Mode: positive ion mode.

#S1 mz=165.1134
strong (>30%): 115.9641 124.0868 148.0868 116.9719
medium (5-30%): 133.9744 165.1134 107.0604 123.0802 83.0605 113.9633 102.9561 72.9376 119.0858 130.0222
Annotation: Ion formula probably C8H13N4+. Observed at 465 s.

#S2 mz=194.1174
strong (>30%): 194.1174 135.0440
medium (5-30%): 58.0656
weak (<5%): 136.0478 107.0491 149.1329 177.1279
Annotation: [M]+ of C11H16NO2; best candidate, uncertain: (4-carboxyphenyl)methyl-trimethylazanium, C[N+](C)(C)Cc1ccc(C(=O)O)cc1. Observed at 467 s.
Candidates for C11H16NO2 [M]+, with the chance of each: (4-carboxyphenyl)methyl-trimethylazanium, C[N+](C)(C)Cc1ccc(C(=O)O)cc1: 0.58; (3-carboxyphenyl)methyl-trimethylazanium, C[N+](C)(C)Cc1cccc(C(=O)O)c1: 0.06; not listed: 0.36
Peak formulas, by exact mass: 58.0656 C3H8N+; 135.0440 C8H7O2+; 194.1174 C11H16NO2+ (precursor)

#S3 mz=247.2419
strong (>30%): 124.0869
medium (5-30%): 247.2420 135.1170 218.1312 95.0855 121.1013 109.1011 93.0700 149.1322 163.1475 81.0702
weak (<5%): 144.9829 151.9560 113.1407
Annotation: The ion is C18H31+. This scan alone may not settle the call. Some main peaks are unassigned, so the spectrum may be mixed. Observed at 468 s.

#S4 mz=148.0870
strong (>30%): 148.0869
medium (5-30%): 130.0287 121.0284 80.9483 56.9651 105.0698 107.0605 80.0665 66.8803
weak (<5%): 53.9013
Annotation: Ion formula probably C8H10N3+. This scan alone may not settle the call. Observed at 475 s.

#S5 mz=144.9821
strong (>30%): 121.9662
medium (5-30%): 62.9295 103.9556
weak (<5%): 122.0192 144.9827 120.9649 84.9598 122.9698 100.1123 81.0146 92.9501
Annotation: Reads as inorganic or metal-containing ion. Observed at 478 s.

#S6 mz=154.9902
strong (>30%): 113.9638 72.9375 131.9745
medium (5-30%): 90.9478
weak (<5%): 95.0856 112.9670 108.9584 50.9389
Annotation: Reads as inorganic or metal-containing ion. Observed at 485 s.

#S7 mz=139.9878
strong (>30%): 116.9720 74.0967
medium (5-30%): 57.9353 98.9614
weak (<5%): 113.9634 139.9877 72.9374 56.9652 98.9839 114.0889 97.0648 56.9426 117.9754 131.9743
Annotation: Reads as inorganic or metal-containing ion. Observed at 486 s.

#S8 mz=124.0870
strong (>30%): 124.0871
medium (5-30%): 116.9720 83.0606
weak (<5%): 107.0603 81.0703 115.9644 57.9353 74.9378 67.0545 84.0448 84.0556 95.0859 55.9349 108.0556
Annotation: The ion is C6H10N3+. Observed at 489 s.

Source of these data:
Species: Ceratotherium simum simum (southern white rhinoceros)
MS platform: Q Exactive
Sample metadata: material: feces; sex: female; extract: methanol-water (1:1); health: healthy; setting: zoo; method: C18 reverse phase, positive ESI, Q Exactive; latitude and longitude as deposited: 32.88 N, 117.23 W
Project: SD Zoo - Rhino fecal samples 2019
